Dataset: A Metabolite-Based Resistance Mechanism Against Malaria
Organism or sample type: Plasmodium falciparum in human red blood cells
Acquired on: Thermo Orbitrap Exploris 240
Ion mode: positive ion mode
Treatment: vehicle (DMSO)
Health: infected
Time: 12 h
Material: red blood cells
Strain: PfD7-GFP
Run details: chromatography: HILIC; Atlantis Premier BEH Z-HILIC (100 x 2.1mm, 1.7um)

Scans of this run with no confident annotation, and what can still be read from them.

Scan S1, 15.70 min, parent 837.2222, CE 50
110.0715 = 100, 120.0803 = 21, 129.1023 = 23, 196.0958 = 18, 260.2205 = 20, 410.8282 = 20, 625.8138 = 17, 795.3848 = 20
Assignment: Low-mass fragments fit 129.1023 C6H13N2O+, 120.0803 C8H10N+, 110.0715 C5H8N3+. Commonly read as 120.0803 (phenylalanine immonium), 110.0715 (histidine immonium), though other structures fit. The spectrum may be mixed.

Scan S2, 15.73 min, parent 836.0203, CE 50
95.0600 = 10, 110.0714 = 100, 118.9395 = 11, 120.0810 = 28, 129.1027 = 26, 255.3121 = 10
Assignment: Low-mass fragments fit 120.0810 C8H10N+, 110.0714 C5H8N3+, 95.0600 C5H7N2+. Commonly read as 120.0810 (phenylalanine immonium), 110.0714 (histidine immonium), though other structures fit.

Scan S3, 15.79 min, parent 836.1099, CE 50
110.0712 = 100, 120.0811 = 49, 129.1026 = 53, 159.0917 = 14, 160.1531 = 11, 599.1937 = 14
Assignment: Low-mass fragments fit 159.0917 C10H11N2+, 120.0811 C8H10N+, 110.0712 C5H8N3+. Commonly read as 120.0811 (phenylalanine immonium), 110.0712 (histidine immonium), though other structures fit.

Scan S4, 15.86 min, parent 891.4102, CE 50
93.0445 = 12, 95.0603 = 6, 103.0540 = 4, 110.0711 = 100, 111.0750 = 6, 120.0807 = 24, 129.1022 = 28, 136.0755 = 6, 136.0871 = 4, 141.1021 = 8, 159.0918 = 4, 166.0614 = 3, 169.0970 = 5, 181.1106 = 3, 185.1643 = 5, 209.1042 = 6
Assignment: Low-mass fragments fit 141.1021 C7H13N2O+, 136.0755 C8H10NO+, 129.1022 C6H13N2O+, 120.0807 C8H10N+, 110.0711 C5H8N3+, 95.0603 C5H7N2+, 93.0445 C5H5N2+. Commonly read as 120.0807 (phenylalanine immonium), 110.0711 (histidine immonium), though other structures fit.

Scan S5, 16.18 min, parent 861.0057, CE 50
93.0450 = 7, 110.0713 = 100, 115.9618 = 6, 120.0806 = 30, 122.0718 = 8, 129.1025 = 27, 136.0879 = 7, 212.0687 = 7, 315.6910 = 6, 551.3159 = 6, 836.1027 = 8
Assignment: Low-mass fragments fit 129.1025 C6H13N2O+, 120.0806 C8H10N+, 110.0713 C5H8N3+, 93.0450 C5H5N2+. Commonly read as 120.0806 (phenylalanine immonium), 110.0713 (histidine immonium), though other structures fit. The spectrum may be mixed.

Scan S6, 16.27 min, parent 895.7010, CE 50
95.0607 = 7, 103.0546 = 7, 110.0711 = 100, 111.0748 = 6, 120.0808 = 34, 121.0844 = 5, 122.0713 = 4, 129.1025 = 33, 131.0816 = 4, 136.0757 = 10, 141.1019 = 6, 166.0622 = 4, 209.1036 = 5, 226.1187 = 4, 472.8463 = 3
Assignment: Low-mass fragments fit 141.1019 C7H13N2O+, 136.0757 C8H10NO+, 129.1025 C6H13N2O+, 120.0808 C8H10N+, 110.0711 C5H8N3+, 103.0546 C8H7+. Commonly read as 120.0808 (phenylalanine immonium), 110.0711 (histidine immonium), though other structures fit. The spectrum may be mixed.

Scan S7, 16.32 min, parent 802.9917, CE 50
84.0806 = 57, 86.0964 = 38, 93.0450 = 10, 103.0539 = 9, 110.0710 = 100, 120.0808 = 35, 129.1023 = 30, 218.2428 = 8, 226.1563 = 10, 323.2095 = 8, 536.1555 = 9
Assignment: Low-mass fragments fit 129.1023 C6H13N2O+, 120.0808 C8H10N+, 110.0710 C5H8N3+, 103.0539 C8H7+, 93.0450 C5H5N2+, 86.0964 C5H12N+, 84.0806 C5H10N+. Commonly read as 120.0808 (phenylalanine immonium), 110.0710 (histidine immonium), 86.0964 (leucine or isoleucine immonium), though other structures fit. The spectrum may be mixed.

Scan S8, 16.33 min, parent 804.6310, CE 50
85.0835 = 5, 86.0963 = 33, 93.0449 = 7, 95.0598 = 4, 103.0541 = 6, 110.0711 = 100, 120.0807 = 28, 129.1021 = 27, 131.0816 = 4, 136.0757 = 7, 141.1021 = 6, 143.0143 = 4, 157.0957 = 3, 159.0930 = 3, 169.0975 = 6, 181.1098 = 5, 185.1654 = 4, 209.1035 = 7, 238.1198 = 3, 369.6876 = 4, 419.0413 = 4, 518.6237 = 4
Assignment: Low-mass fragments fit 141.1021 C7H13N2O+, 136.0757 C8H10NO+, 129.1021 C6H13N2O+, 120.0807 C8H10N+, 110.0711 C5H8N3+, 103.0541 C8H7+, 93.0449 C5H5N2+, 86.0963 C5H12N+. Commonly read as 120.0807 (phenylalanine immonium), 110.0711 (histidine immonium), 86.0963 (leucine or isoleucine immonium), though other structures fit. The spectrum may be mixed.

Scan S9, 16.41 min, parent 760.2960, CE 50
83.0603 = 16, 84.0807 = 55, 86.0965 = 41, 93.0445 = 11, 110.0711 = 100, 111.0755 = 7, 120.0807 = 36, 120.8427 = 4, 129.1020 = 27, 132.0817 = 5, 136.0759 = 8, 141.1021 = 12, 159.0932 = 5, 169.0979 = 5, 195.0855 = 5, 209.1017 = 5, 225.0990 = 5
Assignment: Low-mass fragments fit 141.1021 C7H13N2O+, 136.0759 C8H10NO+, 129.1020 C6H13N2O+, 120.0807 C8H10N+, 110.0711 C5H8N3+, 93.0445 C5H5N2+, 86.0965 C5H12N+, 84.0807 C5H10N+, 83.0603 C4H7N2+. Commonly read as 120.0807 (phenylalanine immonium), 110.0711 (histidine immonium), 86.0965 (leucine or isoleucine immonium), though other structures fit. The spectrum may be mixed.

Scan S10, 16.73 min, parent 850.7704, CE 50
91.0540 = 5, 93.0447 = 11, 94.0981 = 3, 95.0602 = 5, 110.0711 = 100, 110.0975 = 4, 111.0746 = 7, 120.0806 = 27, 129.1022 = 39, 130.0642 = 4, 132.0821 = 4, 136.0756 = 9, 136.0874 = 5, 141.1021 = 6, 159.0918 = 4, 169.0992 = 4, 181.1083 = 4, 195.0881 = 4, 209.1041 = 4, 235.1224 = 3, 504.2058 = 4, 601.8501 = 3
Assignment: Low-mass fragments fit 141.1021 C7H13N2O+, 136.0756 C8H10NO+, 129.1022 C6H13N2O+, 120.0806 C8H10N+, 110.0711 C5H8N3+, 93.0447 C5H5N2+. Commonly read as 120.0806 (phenylalanine immonium), 110.0711 (histidine immonium), though other structures fit. The spectrum may be mixed.

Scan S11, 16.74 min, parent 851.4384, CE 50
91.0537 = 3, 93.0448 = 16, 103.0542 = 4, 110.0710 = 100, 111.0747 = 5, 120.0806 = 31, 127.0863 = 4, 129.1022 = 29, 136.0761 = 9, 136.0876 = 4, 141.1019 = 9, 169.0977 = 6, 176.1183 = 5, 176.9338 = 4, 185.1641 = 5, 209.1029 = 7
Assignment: Low-mass fragments fit 141.1019 C7H13N2O+, 129.1022 C6H13N2O+, 120.0806 C8H10N+, 110.0710 C5H8N3+, 93.0448 C5H5N2+. Commonly read as 120.0806 (phenylalanine immonium), 110.0710 (histidine immonium), though other structures fit. The spectrum may be mixed.

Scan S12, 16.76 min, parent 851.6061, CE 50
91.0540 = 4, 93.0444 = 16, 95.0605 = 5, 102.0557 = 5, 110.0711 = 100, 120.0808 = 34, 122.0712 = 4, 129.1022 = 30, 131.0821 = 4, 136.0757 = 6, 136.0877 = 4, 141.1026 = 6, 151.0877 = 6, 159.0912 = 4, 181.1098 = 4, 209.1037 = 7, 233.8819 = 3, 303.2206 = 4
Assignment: Low-mass fragments fit 136.0757 C8H10NO+, 129.1022 C6H13N2O+, 120.0808 C8H10N+, 110.0711 C5H8N3+, 95.0605 C5H7N2+, 93.0444 C5H5N2+. Commonly read as 120.0808 (phenylalanine immonium), 110.0711 (histidine immonium), though other structures fit. The spectrum may be mixed.

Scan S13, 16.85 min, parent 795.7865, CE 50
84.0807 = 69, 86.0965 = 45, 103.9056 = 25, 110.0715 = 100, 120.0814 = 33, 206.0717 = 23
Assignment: Low-mass fragments fit 110.0715 C5H8N3+, 86.0965 C5H12N+, 84.0807 C5H10N+. Commonly read as 110.0715 (histidine immonium), 86.0965 (leucine or isoleucine immonium), 84.0807 (lysine or pipecolate immonium), though other structures fit. The spectrum may be mixed.

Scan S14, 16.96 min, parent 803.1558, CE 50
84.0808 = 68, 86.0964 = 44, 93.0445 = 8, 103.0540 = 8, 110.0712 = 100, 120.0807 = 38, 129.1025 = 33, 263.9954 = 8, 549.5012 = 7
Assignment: Low-mass fragments fit 129.1025 C6H13N2O+, 120.0807 C8H10N+, 110.0712 C5H8N3+, 103.0540 C8H7+, 93.0445 C5H5N2+, 86.0964 C5H12N+, 84.0808 C5H10N+. Commonly read as 120.0807 (phenylalanine immonium), 110.0712 (histidine immonium), 86.0964 (leucine or isoleucine immonium), though other structures fit. The spectrum may be mixed.

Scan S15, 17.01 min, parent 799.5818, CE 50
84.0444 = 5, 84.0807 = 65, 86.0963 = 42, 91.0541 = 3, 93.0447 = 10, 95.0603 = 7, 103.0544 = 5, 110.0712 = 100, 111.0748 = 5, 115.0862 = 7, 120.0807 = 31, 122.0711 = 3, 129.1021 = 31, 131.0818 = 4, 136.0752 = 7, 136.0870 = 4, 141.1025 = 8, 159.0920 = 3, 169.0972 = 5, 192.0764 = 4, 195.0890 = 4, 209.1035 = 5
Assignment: Low-mass fragments fit 141.1025 C7H13N2O+, 136.0752 C8H10NO+, 129.1021 C6H13N2O+, 120.0807 C8H10N+, 115.0862 C5H11N2O+, 110.0712 C5H8N3+, 103.0544 C8H7+, 95.0603 C5H7N2+, 93.0447 C5H5N2+, 86.0963 C5H12N+, 84.0807 C5H10N+, 84.0444 C4H6NO+. Commonly read as 120.0807 (phenylalanine immonium), 110.0712 (histidine immonium), 86.0963 (leucine or isoleucine immonium), though other structures fit. The spectrum may be mixed.

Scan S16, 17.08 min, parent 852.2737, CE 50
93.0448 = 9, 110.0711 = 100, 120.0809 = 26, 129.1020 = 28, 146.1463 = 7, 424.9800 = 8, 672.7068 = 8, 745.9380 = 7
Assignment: Low-mass fragments fit 129.1020 C6H13N2O+, 120.0809 C8H10N+, 110.0711 C5H8N3+, 93.0448 C5H5N2+. Commonly read as 120.0809 (phenylalanine immonium), 110.0711 (histidine immonium), though other structures fit.

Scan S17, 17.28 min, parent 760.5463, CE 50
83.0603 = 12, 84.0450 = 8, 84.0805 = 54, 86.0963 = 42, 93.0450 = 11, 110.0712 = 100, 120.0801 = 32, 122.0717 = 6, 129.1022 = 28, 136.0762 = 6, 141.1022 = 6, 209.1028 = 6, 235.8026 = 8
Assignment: Low-mass fragments fit 141.1022 C7H13N2O+, 129.1022 C6H13N2O+, 110.0712 C5H8N3+, 93.0450 C5H5N2+, 86.0963 C5H12N+, 84.0805 C5H10N+, 83.0603 C4H7N2+. Commonly read as 110.0712 (histidine immonium), 86.0963 (leucine or isoleucine immonium), 84.0805 (lysine or pipecolate immonium), though other structures fit. The spectrum may be mixed.

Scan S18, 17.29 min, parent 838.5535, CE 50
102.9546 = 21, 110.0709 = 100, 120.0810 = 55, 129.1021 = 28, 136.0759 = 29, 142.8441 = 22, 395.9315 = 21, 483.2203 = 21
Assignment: Low-mass fragments fit 136.0759 C8H10NO+, 129.1021 C6H13N2O+, 120.0810 C8H10N+, 110.0709 C5H8N3+. Commonly read as 136.0759 (tyrosine immonium), 120.0810 (phenylalanine immonium), 110.0709 (histidine immonium), though other structures fit. The spectrum may be mixed.

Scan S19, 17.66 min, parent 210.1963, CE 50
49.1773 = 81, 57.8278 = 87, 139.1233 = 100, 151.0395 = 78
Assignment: Ion formula probably C12H24N3+. Much of the strong signal is not assigned to this ion.
